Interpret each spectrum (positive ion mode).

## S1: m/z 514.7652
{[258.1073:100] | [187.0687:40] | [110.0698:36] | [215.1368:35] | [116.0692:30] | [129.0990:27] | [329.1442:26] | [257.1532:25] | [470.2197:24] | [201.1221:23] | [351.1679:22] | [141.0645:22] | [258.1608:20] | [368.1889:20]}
Fragments with one fitting formula: 141.0645 C6H9N2O2+, 116.0692 C5H10NO2+, 110.0698 C5H8N3+. RT 190 s.

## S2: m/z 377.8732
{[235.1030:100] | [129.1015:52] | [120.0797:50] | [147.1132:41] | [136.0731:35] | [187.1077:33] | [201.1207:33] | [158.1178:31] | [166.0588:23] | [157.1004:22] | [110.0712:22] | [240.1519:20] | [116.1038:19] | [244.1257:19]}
Fragments with one fitting formula: 157.1004 C12H13+, 129.1015 C6H13N2O+, 120.0797 C8H10N+. RT 193 s.

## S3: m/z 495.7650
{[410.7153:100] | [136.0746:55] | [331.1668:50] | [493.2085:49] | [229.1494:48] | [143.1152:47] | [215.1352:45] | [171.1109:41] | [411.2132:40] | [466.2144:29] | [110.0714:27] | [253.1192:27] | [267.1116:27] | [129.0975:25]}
Unassigned. RT 195 s.

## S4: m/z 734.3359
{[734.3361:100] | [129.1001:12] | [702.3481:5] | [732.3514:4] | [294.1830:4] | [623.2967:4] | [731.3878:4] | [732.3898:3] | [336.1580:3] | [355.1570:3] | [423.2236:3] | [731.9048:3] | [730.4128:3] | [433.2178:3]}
No confident match or formula. RT 206 s.

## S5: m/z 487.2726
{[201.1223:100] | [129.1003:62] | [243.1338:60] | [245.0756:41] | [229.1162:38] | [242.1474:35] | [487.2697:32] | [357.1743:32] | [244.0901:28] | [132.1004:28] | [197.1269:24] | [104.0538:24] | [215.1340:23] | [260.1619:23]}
Unknown. RT 208 s.

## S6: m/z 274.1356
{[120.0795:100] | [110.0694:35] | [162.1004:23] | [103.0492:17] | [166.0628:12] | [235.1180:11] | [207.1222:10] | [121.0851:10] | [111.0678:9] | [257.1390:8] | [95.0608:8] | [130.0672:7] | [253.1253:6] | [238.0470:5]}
Fragments with one fitting formula: 120.0795 C8H10N+, 103.0492 C3H7N2O2+. RT 217 s.

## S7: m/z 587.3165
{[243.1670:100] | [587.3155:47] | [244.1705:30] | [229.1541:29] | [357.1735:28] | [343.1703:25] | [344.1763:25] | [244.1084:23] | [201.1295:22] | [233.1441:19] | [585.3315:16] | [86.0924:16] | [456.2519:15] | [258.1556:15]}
Not annotated. RT 225 s.

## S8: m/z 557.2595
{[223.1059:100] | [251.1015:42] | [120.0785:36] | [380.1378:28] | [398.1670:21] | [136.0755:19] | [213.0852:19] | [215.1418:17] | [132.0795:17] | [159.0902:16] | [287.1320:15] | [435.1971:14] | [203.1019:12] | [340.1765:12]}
Fragments with one fitting formula: 159.0902 C10H11N2+, 136.0755 C8H10NO+, 132.0795 C9H10N+. RT 240 s.

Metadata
Source: Homo sapiens
MS platform: maXis
Extract: ethyl acetate and methanol
Clinical group: cystic fibrosis
Method: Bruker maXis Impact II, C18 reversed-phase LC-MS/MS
Material: sputum
Dataset: Longitudinal CF Sputum Samples
MassIVE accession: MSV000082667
